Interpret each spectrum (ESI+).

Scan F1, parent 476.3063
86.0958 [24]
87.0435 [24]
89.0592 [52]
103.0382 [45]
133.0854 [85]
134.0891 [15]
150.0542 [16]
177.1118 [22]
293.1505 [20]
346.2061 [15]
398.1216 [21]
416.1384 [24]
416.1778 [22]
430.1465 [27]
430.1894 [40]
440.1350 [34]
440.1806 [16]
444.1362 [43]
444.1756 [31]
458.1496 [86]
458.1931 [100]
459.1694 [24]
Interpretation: Tentative composition C20H46NO11+. Elutes at 3.5 min.

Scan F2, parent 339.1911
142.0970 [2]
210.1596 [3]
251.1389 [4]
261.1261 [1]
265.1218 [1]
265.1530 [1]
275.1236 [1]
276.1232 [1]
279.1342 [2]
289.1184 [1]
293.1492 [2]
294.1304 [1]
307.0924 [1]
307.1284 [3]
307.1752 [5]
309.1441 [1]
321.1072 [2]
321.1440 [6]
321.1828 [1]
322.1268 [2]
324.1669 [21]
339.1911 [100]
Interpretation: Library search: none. Tentative formulas, best first: C17H27N2O5+ (26% of fragment height). Top candidate: [M+H]+ of C17H26N2O5. If C17H27N2O5+: fragments: 309.1441 C15H21N2O5+, 293.1492 C15H21N2O4+, 265.1530 C14H21N2O3+, 251.1389 C13H19N2O3+. Elutes at 3.5 min.

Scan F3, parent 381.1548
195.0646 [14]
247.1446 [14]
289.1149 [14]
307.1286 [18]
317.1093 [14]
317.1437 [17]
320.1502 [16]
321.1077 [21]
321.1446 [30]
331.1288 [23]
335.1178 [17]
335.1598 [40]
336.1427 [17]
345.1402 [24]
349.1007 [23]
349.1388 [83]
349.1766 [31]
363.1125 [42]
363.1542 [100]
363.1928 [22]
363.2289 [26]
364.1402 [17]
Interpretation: Ion formula C19H25O8+; adduct and structure open. A better scan would help confirm this. Elutes at 3.5 min.

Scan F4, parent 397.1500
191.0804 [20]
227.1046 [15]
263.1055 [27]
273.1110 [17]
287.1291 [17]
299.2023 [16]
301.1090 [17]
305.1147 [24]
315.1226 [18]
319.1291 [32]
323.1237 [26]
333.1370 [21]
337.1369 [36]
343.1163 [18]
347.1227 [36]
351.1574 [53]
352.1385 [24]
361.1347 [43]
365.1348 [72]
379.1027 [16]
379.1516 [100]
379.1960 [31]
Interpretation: Reads as metal adduct ion. Confidence 0.71. Elutes at 3.6 min.

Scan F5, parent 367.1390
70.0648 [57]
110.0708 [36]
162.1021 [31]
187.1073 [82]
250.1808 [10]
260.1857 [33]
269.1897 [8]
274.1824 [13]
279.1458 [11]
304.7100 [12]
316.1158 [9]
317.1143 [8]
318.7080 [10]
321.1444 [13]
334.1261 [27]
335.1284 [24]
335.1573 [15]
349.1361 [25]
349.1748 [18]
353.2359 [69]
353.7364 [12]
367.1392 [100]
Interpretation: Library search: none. No confident formula. Fragments with one fitting formula: 162.1021 C9H12N3+, 110.0708 C5H8N3+, 70.0648 C4H8N+. Commonly read as 110.0708 (histidine immonium), 70.0648 (proline immonium), though other structures fit. Elutes at 3.6 min.

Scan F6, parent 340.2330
87.0435 [100] <C4H7O2+>
89.0590 [8] <C4H9O2+>
131.0698 [16] <C6H11O3+>
157.0856 [7] <C8H13O3+>
175.0960 [53] <C8H15O4+>
208.1182 [33]
226.1431 [25] <C12H20NO3+>
250.1283 [23]
262.1060 [7]
263.1478 [11] <C12H23O6+ (C3H11NO lost)>
280.1161 [10]
280.1404 [13]
294.1326 [9]
295.1365 [6]
297.1441 [11]
304.1171 [6]
308.1121 [10]
308.2058 [28] <C14H30NO6+ (CH4O lost)>
322.1278 [21]
322.1633 [7]
323.1275 [7]
323.1657 [6]
Interpretation: Tentative composition C15H34NO7+. A better scan would help confirm this. Confidence 0.75. Elutes at 3.6 min.

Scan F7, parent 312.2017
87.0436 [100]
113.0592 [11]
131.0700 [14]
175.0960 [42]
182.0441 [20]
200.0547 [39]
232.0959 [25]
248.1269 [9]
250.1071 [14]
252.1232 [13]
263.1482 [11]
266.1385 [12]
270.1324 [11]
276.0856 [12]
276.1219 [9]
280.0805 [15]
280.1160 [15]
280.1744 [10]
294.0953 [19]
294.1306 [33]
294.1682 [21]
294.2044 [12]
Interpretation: Likely formula C13H26O7 ([M+NH4]+, ion C13H30NO7+). Elutes at 3.6 min.

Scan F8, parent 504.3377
87.0436 [6] <C4H7O2+>
89.0592 [84] <C4H9O2+>
90.0625 [4]
107.0698 [6] <C4H11O3+>
130.0859 [2]
131.0700 [4] <C6H11O3+>
133.0854 [100] <C6H13O3+>
134.0887 [7]
151.0961 [2]
175.0961 [2]
177.1116 [26] <C8H17O4+>
178.1150 [2]
221.1380 [3]
239.1482 [2]
283.1738 [2]
459.2773 [3]
Interpretation: [M+NH4]+ of C22H46O11; best candidate, uncertain: CCOCCOCCOCCOCCOCCOCCOCCOCCOCCOCCO. Likely class: Organooxygen compounds. Confidence 0.64. Elutes at 3.7 min.
Structure candidates for C22H46O11 [M+NH4]+, most likely first: CCOCCOCCOCCOCCOCCOCCOCCOCCOCCOCCO (64%); OCCOCCOCCOCCOCCCCOCCOCCOCCOCCOCCO (3%); none of these (33%)

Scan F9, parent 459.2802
73.0643 [1]
87.0437 [8] <C4H7O2+>
89.0593 [100] <C4H9O2+ from *CCOCCO>
90.0625 [4]
107.0699 [8] <C4H11O3+ from *OCCOCCO>
117.0908 [1]
130.0858 [2]
131.0700 [3]
133.0856 [81] <C6H13O3+ from *CCOCCOCCO>
134.0888 [5]
149.1170 [1]
151.0962 [1]
175.0961 [1]
177.1118 [12] <C8H17O4+ from *CCOCCOCCOCCO>
178.1146 [1]
Interpretation: [M+H]+ of C20H42O11, probably decaethylene glycol, OCCOCCOCCOCCOCCOCCOCCOCCOCCOCCO. Likely class: Organooxygen compounds. Confidence 0.71. Elutes at 3.7 min.
Structure candidates for C20H42O11 [M+H]+, most likely first: decaethylene glycol, OCCOCCOCCOCCOCCOCCOCCOCCOCCOCCO (71%); none of these (29%)

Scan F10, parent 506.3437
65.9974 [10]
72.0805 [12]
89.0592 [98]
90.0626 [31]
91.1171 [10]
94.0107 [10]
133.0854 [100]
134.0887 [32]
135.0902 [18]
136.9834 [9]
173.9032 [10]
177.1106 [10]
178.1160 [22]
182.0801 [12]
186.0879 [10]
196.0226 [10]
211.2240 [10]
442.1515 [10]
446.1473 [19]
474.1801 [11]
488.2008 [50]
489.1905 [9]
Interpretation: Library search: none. No confident formula. Fragments with one fitting formula: 133.0854 C6H13O3+, 89.0592 C4H9O2+, 72.0805 C4H10N+. Commonly read as 133.0854 (polyethylene glycol unit), 89.0592 (polyethylene glycol unit), though other structures fit. Elutes at 3.7 min.

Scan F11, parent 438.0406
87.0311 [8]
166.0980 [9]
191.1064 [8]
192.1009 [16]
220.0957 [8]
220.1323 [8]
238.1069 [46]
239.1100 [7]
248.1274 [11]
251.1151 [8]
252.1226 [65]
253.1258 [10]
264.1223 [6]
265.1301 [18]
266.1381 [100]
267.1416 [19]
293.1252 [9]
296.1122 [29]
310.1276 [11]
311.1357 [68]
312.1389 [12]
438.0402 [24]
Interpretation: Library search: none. No confident formula. Elutes at 3.7 min.

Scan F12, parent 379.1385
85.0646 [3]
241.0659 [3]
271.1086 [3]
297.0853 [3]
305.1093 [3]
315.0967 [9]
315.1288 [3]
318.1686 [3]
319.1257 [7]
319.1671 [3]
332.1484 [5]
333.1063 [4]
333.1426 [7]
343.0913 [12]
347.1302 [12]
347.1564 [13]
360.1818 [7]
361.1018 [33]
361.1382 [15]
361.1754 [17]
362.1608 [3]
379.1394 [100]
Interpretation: Tentative composition C19H23O8+. A better scan would help confirm this. Elutes at 3.7 min.

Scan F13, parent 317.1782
81.0696 [3] <C6H9+>
83.0852 [2] <C6H11+>
93.0695 [2] <C7H9+>
95.0852 [3] <C7H11+>
107.0852 [2] <C8H11+>
121.0645 [2] <C8H9O+>
121.1010 [2] <C9H13+>
123.1166 [5] <C9H15+>
129.0729 [1] <C7H13S+>
131.0158 [2] <C5H7O2S+>
135.0802 [2] <C9H11O+>
149.1324 [2] <C11H17+>
153.0909 [2] <C9H13O2+>
161.0266 [1] <C6H9O3S+>
163.0751 [3] <C10H11O2+>
163.1479 [2] <C12H19+>
173.1322 [5] <C13H17+>
181.0857 [4] <C10H13O3+>
191.1427 [1] <C13H19O+>
229.0891 [4] <C11H17O3S+ (C5H12O lost)>
233.1533 [2] <C15H21O2+ (CH8O2S lost)>
317.1778 [100] <C16H29O4S+ precursor>
Interpretation: Tentative composition C16H29O4S+. This ion alone may not settle the call. Confidence 0.74. Elutes at 3.8 min.

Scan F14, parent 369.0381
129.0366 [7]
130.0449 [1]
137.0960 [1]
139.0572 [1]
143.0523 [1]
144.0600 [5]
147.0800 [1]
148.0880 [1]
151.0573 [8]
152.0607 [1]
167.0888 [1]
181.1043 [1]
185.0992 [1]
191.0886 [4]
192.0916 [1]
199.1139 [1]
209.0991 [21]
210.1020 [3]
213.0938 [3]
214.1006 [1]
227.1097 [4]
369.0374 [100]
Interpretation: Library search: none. Tentative formulas, best first: C16H18O4PS2+ (73% of fragment height); C17H18ClO3S2+ (73% of fragment height). Elutes at 3.8 min.

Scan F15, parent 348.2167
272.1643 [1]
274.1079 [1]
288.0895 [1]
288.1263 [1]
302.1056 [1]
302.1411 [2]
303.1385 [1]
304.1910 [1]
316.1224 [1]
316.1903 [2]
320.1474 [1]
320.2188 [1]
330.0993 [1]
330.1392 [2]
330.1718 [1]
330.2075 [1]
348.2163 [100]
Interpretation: Tentative composition C20H30NO4+. Elutes at 3.9 min.

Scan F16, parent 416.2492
59.0495 [3]
87.0440 [2]
89.0592 [25] <C4H9O2+>
107.0703 [3]
117.0541 [100] <C5H9O3+>
131.0704 [3]
133.0854 [31] <C6H13O3+>
161.0803 [12] <C7H13O4+>
175.0969 [2]
177.1117 [8] <C8H17O4+>
353.1200 [2]
353.1566 [3]
356.1560 [2]
370.1316 [3]
370.1693 [3]
384.1223 [2]
384.1918 [2]
388.1753 [2]
398.1266 [2]
398.1656 [8]
399.1521 [3]
416.2507 [47] <C17H38NO10+ precursor>
Interpretation: [M+NH4]+ of C17H34O10; best candidate, uncertain: COC(=O)COCCOCCOCCOCCOCCOCCOCCO. Likely class: Carboxylic acids and derivatives. Confidence 0.69. Elutes at 3.9 min.
Structure candidates for C17H34O10 [M+NH4]+, most likely first: COC(=O)COCCOCCOCCOCCOCCOCCOCCO (69%); O=C(O)CCOCCOCCOCCOCCOCCOCCOCCO (4%); none of these (27%)

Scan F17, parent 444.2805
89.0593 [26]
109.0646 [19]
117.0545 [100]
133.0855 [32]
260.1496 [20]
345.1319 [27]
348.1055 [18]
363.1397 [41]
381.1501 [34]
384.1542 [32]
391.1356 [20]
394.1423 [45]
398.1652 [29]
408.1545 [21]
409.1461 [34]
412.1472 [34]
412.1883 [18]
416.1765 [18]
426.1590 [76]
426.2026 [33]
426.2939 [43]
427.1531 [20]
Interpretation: Ion formula C19H42NO10+; adduct and structure open. A better scan would help confirm this. Elutes at 3.9 min.

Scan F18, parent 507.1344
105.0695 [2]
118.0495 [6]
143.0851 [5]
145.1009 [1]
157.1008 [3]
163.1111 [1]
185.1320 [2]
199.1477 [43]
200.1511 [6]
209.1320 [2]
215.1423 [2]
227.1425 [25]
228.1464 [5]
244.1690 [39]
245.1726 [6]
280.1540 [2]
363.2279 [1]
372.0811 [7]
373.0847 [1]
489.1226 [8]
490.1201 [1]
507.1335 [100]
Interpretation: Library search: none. No confident formula. Precursor loses H2O to 489.1226. Fragments with one fitting formula: 157.1008 C12H13+, 143.0851 C11H11+, 118.0495 C4H8NO3+. Elutes at 4.0 min.

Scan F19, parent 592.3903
73.0644 [1]
87.0436 [11] <C4H7O2+>
89.0592 [100] <C4H9O2+>
90.0625 [4]
107.0698 [7] <C4H11O3+>
117.0906 [2]
130.0860 [2]
131.0698 [5] <C6H11O3+>
133.0855 [99] <C6H13O3+>
134.0888 [7]
151.0956 [3]
175.0958 [3]
177.1117 [25] <C8H17O4+>
178.1152 [2]
221.1375 [2]
Interpretation: Likely formula C26H54O13 ([M+NH4]+, ion C26H58NO13+). Likely class: Organooxygen compounds. Confidence 0.77. Elutes at 4.0 min.
Structure candidates for C26H54O13 [M+NH4]+, most likely first: CCOCCOCCOCCOCCOCCOCCOCCOCCOCCOCCOCCOCCO (43%); OCCOCCOCCOCCOCCOCCCCOCCOCCOCCOCCOCCOCCO (5%); none of these (52%)

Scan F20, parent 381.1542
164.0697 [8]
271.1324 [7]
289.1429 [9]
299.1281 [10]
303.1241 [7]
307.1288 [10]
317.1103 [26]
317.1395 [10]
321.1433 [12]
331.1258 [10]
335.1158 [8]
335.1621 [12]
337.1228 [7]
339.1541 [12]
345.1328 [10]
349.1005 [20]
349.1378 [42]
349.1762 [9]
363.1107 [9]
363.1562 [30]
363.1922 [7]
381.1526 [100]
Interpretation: Probably not a sample metabolite as such: calcium adduct ion, CaC14H28N3O5Na+. Confidence 0.60. Elutes at 4.0 min.

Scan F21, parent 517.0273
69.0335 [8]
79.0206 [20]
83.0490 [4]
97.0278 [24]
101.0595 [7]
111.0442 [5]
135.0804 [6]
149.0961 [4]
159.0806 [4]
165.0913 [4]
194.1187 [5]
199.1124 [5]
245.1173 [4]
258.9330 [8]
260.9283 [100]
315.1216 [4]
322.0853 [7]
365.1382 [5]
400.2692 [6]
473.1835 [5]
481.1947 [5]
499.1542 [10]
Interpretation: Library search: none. No confident formula. Fragments with one fitting formula: 101.0595 C5H9O2+, 97.0278 C5H5O2+, 69.0335 C4H5O+. Elutes at 4.1 min.

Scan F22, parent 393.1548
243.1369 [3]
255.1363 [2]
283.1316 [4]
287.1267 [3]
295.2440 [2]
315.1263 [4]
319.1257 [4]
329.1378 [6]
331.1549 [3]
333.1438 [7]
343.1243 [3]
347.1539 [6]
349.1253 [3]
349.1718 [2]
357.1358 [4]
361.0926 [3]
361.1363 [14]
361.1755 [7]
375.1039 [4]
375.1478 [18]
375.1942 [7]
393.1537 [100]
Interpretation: Ion formula C20H25O8+; adduct and structure open. A better scan would help confirm this. Elutes at 4.1 min.

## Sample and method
Source given for the study: environmental samples
Acquired on: LTQ Orbitrap Elite
Material: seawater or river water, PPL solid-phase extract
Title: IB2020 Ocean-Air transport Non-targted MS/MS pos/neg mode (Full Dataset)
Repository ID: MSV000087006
